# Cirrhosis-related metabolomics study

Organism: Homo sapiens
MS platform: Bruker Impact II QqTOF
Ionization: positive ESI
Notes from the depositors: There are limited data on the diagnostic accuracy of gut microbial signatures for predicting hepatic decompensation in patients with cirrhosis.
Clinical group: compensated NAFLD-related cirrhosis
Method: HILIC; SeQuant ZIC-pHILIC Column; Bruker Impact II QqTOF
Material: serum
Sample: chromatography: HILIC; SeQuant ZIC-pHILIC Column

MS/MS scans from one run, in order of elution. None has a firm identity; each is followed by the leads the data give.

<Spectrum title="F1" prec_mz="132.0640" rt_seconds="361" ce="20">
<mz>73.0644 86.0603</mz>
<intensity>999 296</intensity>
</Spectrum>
Ion C5H10NO3+, likely [M+H]+ of C5H9NO3; structure open. Estimated probability 0.96.
Fragment ions: 86.0603 C4H8NO+ (loss of CH2O2) | 73.0644 C4H9O+ (loss of CHNO2)
Structure candidates for C5H9NO3 [M+H]+, most likely first: N-acetylalanine, CC(=O)NC(C)C(=O)O, p=0.18 | 4-hydroxybut-2-enyl carbamate, NC(=O)OCC=CCO, p=0.06 | 4-hydroxyproline, O=C(O)C1CC(O)CN1, p=0.06 | not listed, p=0.70

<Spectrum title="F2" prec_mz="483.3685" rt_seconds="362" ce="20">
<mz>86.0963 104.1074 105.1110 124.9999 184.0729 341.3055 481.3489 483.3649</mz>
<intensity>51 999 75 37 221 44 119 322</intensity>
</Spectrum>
A weak lead: LPC O-16:0, C24H52NO6P, [M+H]+. What was isolated is the M+1 isotope of that ion. Estimated probability 0.69.

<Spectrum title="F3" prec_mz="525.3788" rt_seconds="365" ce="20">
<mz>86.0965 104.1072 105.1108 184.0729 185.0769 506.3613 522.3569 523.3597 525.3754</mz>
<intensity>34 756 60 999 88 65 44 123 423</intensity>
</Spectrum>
Ion formula probably C26H55NO7P+. What was isolated is the M+1 isotope of that ion. Estimated probability 0.77.

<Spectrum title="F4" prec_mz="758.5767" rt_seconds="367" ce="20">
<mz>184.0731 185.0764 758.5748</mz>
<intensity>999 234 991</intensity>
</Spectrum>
Ion C42H81NO8P+, likely [M+H]+ of C42H80NO8P; structure open. Likely class: Glycerophospholipids. Estimated probability 0.89.
Fragment ions: 758.5748 C42H81NO8P+ (precursor) | 184.0731 C5H15NO4P+

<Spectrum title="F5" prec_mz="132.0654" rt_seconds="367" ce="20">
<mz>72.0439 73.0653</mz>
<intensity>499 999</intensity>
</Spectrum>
Ion C5H10NO3+, likely [M+H]+ of C5H9NO3; structure open. Estimated probability 0.70.
Fragment ions: 73.0653 C4H9O+ (loss of CHNO2) | 72.0439 C3H6NO+ (loss of C2H4O2)

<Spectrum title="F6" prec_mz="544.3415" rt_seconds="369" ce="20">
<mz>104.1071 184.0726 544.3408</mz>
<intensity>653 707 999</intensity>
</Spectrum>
Probably LPC 20:4, C28H50NO7P, as [M+H]+. Estimated probability 0.90.
Fragment ions: 544.3408 C28H51NO7P+ (precursor) | 184.0726 C5H15NO4P+ | 104.1071 C5H14NO+

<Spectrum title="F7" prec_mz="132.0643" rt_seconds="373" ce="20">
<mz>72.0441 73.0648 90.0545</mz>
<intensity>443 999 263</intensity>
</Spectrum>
Ion C5H10NO3+, likely [M+H]+ of C5H9NO3; structure open. A better scan would help confirm this. Estimated probability 0.88.
Fragment ions: 90.0545 C3H8NO2+ (loss of C2H2O) | 73.0648 C4H9O+ (loss of CHNO2) | 72.0441 C3H6NO+ (loss of C2H4O2)
Structure candidates for C5H9NO3 [M+H]+, most likely first: N-Acetyl-beta-alanine, CC(=O)NCCC(=O)O, p=0.07 | N-acetylalanine, CC(=O)NC(C)C(=O)O, p=0.03 | not listed, p=0.90

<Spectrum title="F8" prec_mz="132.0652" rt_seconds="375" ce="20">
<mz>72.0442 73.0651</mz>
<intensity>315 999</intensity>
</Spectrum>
Ion C5H10NO3+, likely [M+H]+ of C5H9NO3; structure open. Estimated probability 0.70.
Fragment ions: 73.0651 C4H9O+ (loss of CHNO2) | 72.0442 C3H6NO+ (loss of C2H4O2)
